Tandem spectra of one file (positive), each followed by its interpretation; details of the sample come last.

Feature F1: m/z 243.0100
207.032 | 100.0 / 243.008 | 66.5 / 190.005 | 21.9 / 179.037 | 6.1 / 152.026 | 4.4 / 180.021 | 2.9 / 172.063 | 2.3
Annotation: Likely siloxane background ion. Observed at 197 s.

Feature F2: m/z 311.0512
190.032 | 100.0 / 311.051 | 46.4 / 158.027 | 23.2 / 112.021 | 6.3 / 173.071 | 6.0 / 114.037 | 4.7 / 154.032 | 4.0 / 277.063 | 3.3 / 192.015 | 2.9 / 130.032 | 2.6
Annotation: Likely O=C(O)C1CSC(C2CSC(c3ccccc3O)=N2)N1 (C13H14N2O3S2, [M+H]+). Class: Carboxylic acids and derivatives. Observed at 207 s.
Peak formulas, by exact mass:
  112.021 = C5H6NS+
  114.037 = C5H8NS+
  154.032 = C7H8NOS+
  158.027 = C6H8NO2S+
  173.071 = C10H9N2O+
  190.032 = C10H8NOS+
  311.051 = C13H15N2O3S2+ precursor
Ranked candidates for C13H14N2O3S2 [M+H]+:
  O=C(O)C1CSC(C2CSC(c3ccccc3O)=N2)N1: 76%
  other: 24%

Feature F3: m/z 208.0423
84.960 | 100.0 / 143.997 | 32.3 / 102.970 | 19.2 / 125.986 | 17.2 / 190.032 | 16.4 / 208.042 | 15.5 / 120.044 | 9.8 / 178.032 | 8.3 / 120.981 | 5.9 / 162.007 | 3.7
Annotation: Tentative composition C10H10NO2S+. May be an in-source fragment. Much of the strong signal is not assigned to this ion. Observed at 212 s.

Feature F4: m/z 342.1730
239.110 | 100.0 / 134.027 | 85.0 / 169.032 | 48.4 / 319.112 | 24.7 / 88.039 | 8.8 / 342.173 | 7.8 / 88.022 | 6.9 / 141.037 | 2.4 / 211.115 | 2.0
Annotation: Tentative composition C17H28NO4S+. Observed at 212 s.
Peak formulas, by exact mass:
  88.022 = C3H6NS+
  88.039 = C3H6NO2+
  134.027 = C4H8NO2S+
  169.032 = C8H9O2S+
  239.110 = C13H19O2S+
  342.173 = C17H28NO4S+ precursor

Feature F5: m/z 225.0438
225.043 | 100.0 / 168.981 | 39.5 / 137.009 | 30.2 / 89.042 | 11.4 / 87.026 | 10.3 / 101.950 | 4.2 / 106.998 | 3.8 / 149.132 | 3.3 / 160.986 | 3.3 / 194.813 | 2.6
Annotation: Tentative composition C8H17OS3+. Observed at 215 s.
Peak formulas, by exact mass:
  87.026 = C4H7S+
  89.042 = C4H9S+
  106.998 = C3H7S2+
  137.009 = C4H9OS2+ (C4H8S lost)
  168.981 = C4H9OS3+ (C4H8 lost)
  225.043 = C8H17OS3+ precursor
Ranked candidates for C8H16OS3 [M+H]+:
  CC1(C)CS(=O)CC(C)(C)SS1 (in silico): 8%
  Foetisulfide A, CCC(C)SSCC=C[S+](C)[O-]: 5%
  CC1(C)CS(=O)C(C)(C)CSS1 (in silico): 4%
  CC1(C)CSSCC(C)(C)S1=O (in silico): 3%
  other: 80%

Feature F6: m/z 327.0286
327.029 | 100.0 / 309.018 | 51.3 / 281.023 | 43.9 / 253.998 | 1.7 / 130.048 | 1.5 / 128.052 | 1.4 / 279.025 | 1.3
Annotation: Neutral losses: H2O to 309.018, CH2O2 to 281.023. Candidate ion formulas, none certain: C12H11N2O7S+ (93% of fragment height). The first would be C12H10N2O7S as [M+H]+. If C12H11N2O7S+: main product ions: 309.018 C12H9N2O6S+, 281.023 C11H9N2O5S+. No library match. Observed at 215 s.

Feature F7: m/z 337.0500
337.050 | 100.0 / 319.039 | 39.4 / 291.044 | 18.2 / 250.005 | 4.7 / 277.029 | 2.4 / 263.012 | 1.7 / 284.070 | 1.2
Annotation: Likely formula C16H14Cl2N2O2 ([M+H]+, ion C16H15Cl2N2O2+). Observed at 217 s.
Peak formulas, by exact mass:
  250.005 = C12H8Cl2N2+•
  263.012 = C13H9Cl2N2+ (C3H6O2 lost)
  277.029 = C14H11Cl2N2+ (C2H4O2 lost)
  291.044 = C15H13Cl2N2+ (CH2O2 lost)
  319.039 = C16H13Cl2N2O+ (H2O lost)
  337.050 = C16H15Cl2N2O2+ precursor

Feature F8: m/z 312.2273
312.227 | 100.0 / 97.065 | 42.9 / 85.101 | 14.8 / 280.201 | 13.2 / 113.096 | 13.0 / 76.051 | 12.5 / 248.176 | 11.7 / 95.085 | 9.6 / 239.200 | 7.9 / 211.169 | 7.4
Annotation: Tentative composition C16H30N3O3+. Another ion of the same compound would help confirm this. Observed at 220 s.
Peak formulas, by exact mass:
  85.101 = C6H13+
  95.085 = C7H11+
  97.065 = C6H9O+
  113.096 = C7H13O+
  211.169 = C13H23O2+
  239.200 = C15H27O2+ (CH3N3O lost)
  248.176 = C14H22N3O+ (C2H8O2 lost)
  280.201 = C15H26N3O2+ (CH4O lost)
  312.227 = C16H30N3O3+ precursor

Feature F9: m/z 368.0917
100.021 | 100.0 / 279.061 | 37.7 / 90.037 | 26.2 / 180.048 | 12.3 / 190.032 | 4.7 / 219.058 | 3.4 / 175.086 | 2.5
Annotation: Candidate ion formulas, none certain: C15H18N3O6S+ (100% of fragment height). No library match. Observed at 222 s.

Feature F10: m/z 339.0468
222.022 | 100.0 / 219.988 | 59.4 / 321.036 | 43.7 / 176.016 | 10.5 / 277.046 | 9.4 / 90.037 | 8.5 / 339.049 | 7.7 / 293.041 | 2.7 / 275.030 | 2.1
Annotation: Tentative composition C14H15N2O4S2+. Observed at 224 s.
Peak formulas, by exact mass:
  90.037 = C3H8NS+
  176.016 = C9H6NOS+
  219.988 = C10H6NOS2+
  222.022 = C10H8NO3S+
  277.046 = C13H13N2OS2+ (CH2O3 lost)
  321.036 = C14H13N2O3S2+ (H2O lost)
  339.049 = C14H15N2O4S2+ precursor

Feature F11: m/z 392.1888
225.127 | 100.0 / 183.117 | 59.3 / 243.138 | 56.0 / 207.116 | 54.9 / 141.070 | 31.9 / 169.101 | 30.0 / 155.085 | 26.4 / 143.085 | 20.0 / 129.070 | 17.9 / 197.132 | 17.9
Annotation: Tentative composition C21H30NO4S+. Observed at 228 s.
Peak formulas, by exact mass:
  129.070 = C10H9+
  141.070 = C11H9+
  143.085 = C11H11+
  155.085 = C12H11+
  169.101 = C13H13+
  183.117 = C14H15+
  197.132 = C15H17+
  207.116 = C16H15+
  225.127 = C16H17O+
  243.138 = C16H19O2+

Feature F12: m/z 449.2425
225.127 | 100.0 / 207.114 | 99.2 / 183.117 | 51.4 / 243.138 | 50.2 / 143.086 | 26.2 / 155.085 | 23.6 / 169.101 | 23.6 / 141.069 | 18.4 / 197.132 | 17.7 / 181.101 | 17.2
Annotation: Possibly a dimer of the ion at 225.127. Fragments with one fitting formula: 169.101 C13H13+, 155.085 C12H11+, 143.086 C11H11+, 141.069 C11H9+. Formula: undetermined. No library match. Observed at 234 s.

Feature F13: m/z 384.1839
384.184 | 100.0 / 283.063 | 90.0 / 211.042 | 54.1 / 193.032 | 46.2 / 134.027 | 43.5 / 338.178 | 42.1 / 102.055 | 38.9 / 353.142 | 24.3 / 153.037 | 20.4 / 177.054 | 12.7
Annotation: Tentative composition C19H30NO5S+. Observed at 235 s.
Peak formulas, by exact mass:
  102.055 = C4H8NO2+
  134.027 = C4H8NO2S+
  153.037 = C8H9OS+
  177.054 = C10H9O3+
  193.032 = C10H9O2S+
  211.042 = C10H11O3S+
  283.063 = C13H15O5S+
  338.178 = C18H28NO3S+ (CH2O2 lost)
  353.142 = C18H25O5S+ (CH5N lost)
  384.184 = C19H30NO5S+ precursor

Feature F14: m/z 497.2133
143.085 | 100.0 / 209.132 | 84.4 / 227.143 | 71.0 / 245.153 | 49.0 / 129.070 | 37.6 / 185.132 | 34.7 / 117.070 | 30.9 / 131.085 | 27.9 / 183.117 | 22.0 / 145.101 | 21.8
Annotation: Fragments with one fitting formula: 145.101 C11H13+, 143.085 C11H11+, 131.085 C10H11+, 129.070 C10H9+, 117.070 C9H9+. Candidate ion formulas, none certain: C23H33N2O10+ (100% of fragment height); C24H37N2O5S2+ (100% of fragment height). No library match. Observed at 237 s.

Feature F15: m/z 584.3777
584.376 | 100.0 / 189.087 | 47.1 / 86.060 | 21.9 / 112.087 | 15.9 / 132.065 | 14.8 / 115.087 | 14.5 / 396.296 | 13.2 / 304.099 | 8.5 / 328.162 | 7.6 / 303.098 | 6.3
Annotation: Fragments with one fitting formula: 132.065 C5H10NO3+, 115.087 C5H11N2O+, 112.087 C5H10N3+, 86.060 C4H8NO+. Formula: undetermined. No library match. Observed at 238 s.

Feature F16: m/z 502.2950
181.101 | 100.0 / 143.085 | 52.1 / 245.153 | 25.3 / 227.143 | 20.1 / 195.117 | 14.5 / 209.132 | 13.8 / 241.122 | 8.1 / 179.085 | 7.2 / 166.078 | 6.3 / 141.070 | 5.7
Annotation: Candidate ion formulas, none certain: C32H40NO4+ (100% of fragment height). If C32H40NO4+: main product ions: 245.153 C16H21O2+, 241.122 C16H17O2+, 227.143 C16H19O+, 209.132 C16H17+, 195.117 C15H15+, 181.101 C14H13+, 179.085 C14H11+, 143.085 C11H11+, 141.070 C11H9+. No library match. Observed at 240 s.

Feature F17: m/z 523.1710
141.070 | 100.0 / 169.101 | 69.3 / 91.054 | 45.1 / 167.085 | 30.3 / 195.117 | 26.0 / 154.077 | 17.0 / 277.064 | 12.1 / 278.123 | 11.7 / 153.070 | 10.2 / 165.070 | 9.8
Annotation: Fragments with one fitting formula: 169.101 C13H13+, 141.070 C11H9+, 91.054 C7H7+. Candidate ion formulas, none certain: C27H27N2O9+ (100% of fragment height). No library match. Observed at 241 s.

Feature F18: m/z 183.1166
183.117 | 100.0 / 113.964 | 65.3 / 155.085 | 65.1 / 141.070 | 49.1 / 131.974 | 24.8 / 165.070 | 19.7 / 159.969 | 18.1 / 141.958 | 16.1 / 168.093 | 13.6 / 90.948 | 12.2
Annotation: Tentative composition C14H15+. Observed at 243 s.

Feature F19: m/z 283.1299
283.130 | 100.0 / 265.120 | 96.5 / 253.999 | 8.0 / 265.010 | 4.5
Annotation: Tentative composition C16H20NaO3+. Another ion of the same compound would help confirm this. Observed at 243 s.
Peak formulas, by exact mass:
  265.120 = C16H18NaO2+ (H2O lost)
  283.130 = C16H20NaO3+ precursor

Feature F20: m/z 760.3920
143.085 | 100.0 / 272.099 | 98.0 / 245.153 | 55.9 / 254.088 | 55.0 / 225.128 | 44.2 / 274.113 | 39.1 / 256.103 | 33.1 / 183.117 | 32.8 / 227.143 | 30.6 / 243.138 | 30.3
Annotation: Fragments with one fitting formula: 143.085 C11H11+. Formula: undetermined. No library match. Observed at 244 s.

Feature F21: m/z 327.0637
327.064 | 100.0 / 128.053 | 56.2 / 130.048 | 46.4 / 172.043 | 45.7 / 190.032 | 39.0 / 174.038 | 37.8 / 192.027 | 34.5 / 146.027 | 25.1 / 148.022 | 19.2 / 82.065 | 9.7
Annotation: Fragments with one fitting formula: 82.065 C5H8N+. Formula: undetermined. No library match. Observed at 245 s.

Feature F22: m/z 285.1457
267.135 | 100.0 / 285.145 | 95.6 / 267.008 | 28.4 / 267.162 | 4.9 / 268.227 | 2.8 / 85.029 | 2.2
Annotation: Neutral losses: H2O to 267.135. Candidate ion formulas, none certain: C11H26O6P+ (48% of fragment height); C13H21N2O5+ (48% of fragment height). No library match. Observed at 247 s.

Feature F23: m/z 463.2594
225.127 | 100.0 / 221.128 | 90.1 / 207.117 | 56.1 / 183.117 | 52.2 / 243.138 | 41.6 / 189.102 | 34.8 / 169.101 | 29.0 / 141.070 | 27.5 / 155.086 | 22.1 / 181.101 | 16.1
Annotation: Tentative composition C28H35N2O4+. Observed at 248 s.
Peak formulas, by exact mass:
  141.070 = C11H9+
  155.086 = C12H11+
  169.101 = C13H13+
  181.101 = C14H13+
  183.117 = C14H15+
  189.102 = C11H13N2O+
  207.117 = C16H15+
  221.128 = C12H17N2O2+
  225.127 = C16H17O+
  243.138 = C16H19O2+

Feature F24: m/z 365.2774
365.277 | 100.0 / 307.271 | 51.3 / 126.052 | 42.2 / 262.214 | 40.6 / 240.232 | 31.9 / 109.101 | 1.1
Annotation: [M+Na]+ of C19H38N2O3; probably Lauramidopropyl betaine, CCCCCCCCCCCC(=O)NCCC[N+](C)(C)CC(=O)[O-] or a near isomer. Class: Carboxylic acids and derivatives. Observed at 254 s.
Peak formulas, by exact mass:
  126.052 = C4H9NNaO2+
  240.232 = C15H30NO+
  262.214 = C15H29NNaO+
  307.271 = C17H36N2NaO+ (C2H2O2 lost)
  365.277 = C19H38N2NaO3+ precursor
Ranked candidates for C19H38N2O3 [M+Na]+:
  Lauramidopropyl betaine, CCCCCCCCCCCC(=O)NCCC[N+](C)(C)CC(=O)[O-]: 78%
  other: 22%

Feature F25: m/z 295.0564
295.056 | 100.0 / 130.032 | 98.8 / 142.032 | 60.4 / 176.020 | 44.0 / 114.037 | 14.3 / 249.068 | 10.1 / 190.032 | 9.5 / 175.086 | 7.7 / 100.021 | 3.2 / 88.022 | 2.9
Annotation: Likely formula C13H14N2O2S2 ([M+H]+, ion C13H15N2O2S2+). Observed at 255 s.
Peak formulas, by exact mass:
  114.037 = C5H8NS+
  130.032 = C5H8NOS+
  142.032 = C6H8NOS+
  175.086 = C10H11N2O+
  176.020 = C6H10NOS2+
  190.032 = C10H8NOS+
  249.068 = C12H13N2O2S+ (CH2S lost)
  295.056 = C13H15N2O2S2+ precursor
Ranked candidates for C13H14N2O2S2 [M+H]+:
  CN1C(=O)CSC1C1CSC(c2ccccc2O)=N1 (in silico): 19%
  other: 81%

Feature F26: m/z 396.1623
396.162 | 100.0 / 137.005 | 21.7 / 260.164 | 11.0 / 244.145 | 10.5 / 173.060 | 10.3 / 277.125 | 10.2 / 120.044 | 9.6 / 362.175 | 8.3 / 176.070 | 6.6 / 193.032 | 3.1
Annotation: Likely formula C23H25NO3S ([M+H]+, ion C23H26NO3S+). Observed at 260 s.
Peak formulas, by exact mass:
  120.044 = C7H6NO+
  137.005 = C7H5OS+
  173.060 = C11H9O2+
  176.070 = C10H10NO2+
  193.032 = C10H9O2S+
  244.145 = C16H20O2+•
  260.164 = C16H22NO2+
  277.125 = C16H21O2S+
  362.175 = C23H24NO3+ (H2S lost)
  396.162 = C23H26NO3S+ precursor

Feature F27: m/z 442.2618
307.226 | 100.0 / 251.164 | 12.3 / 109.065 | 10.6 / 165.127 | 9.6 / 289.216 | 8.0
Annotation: Candidate ion formulas, none certain: C23H40NO5S+ (100% of fragment height). The first would be C23H39NO5S as [M+H]+. If C23H40NO5S+: fragments: 307.226 C19H31O3+, 289.216 C19H29O2+, 251.164 C15H23O3+, 165.127 C11H17O+, 109.065 C7H9O+. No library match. Observed at 260 s.

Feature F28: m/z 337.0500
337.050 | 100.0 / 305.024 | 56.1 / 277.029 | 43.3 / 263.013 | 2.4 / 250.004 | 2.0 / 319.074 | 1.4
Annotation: Neutral losses: CH4O to 305.024, C2H4O2 to 277.029. Candidate ion formulas, none certain: C16H15Cl2N2O2+ (94% of fragment height); C17H14NaO4S+ (94% of fragment height). The first would be C16H14Cl2N2O2 as [M+H]+. If C16H15Cl2N2O2+: main product ions: 305.024 C15H11Cl2N2O+, 277.029 C14H11Cl2N2+, 263.013 C13H9Cl2N2+. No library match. Observed at 261 s.

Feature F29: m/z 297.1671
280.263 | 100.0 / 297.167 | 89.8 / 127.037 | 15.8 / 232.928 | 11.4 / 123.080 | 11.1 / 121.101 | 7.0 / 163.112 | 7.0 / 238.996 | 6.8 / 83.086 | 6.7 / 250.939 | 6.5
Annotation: Ion formula C14H26NaO5+; adduct and structure open. Another ion of the same compound would help confirm this. Observed at 270 s.

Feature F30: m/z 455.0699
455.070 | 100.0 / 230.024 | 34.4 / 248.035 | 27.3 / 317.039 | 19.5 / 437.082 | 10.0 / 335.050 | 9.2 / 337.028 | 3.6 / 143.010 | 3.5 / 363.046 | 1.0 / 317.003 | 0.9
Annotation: Likely formula C20H20N2O5S2 ([M+Na]+, ion C20H20N2NaO5S2+). Another ion of the same compound would help confirm this. Observed at 270 s.
Peak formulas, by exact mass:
  143.010 = C7H4NaO2+
  455.070 = C20H20N2NaO5S2+ precursor

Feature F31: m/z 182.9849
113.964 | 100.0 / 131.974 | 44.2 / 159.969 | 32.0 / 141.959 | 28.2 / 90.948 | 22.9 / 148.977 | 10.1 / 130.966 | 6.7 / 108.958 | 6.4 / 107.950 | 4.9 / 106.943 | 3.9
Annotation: Likely inorganic or metal-containing ion. Observed at 271 s.

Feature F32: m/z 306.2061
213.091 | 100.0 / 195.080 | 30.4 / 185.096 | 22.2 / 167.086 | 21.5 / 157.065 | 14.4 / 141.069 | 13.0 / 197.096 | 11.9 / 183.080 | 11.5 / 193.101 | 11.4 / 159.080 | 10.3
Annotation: Tentative composition C18H28NO3+. A better scan would help confirm this. Much of the strong signal is not assigned to this ion. Observed at 275 s.

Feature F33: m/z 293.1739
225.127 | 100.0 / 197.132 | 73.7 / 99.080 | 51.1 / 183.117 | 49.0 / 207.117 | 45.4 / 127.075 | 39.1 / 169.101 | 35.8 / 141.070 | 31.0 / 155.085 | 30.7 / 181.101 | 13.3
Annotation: Likely formula C17H24O4 ([M+H]+, ion C17H25O4+). Observed at 276 s.
Peak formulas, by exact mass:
  99.080 = C6H11O+
  127.075 = C7H11O2+
  141.070 = C11H9+
  155.085 = C12H11+
  181.101 = C14H13+
  183.117 = C14H15+
  197.132 = C15H17+ (C2H8O4 lost)
  207.117 = C16H15+ (CH10O4 lost)
  225.127 = C16H17O+ (CH8O3 lost)

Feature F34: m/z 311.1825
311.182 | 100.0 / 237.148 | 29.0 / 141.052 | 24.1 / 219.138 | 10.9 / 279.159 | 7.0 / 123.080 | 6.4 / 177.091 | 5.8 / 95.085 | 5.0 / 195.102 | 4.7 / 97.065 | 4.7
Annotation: Likely formula C15H28O5 ([M+Na]+, ion C15H28NaO5+). Observed at 279 s.
Peak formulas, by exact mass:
  95.085 = C7H11+
  97.065 = C6H9O+
  123.080 = C8H11O+
  141.052 = C5H10NaO3+
  219.138 = C14H19O2+ (CH9NaO3 lost)
  237.148 = C14H21O3+ (CH7NaO2 lost)
  311.182 = C15H28NaO5+ precursor

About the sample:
Sample origin: Pseudomonas
Mass spectrometer: Q Exactive
Fraction: 10
Project: Fractions Pseudomonas
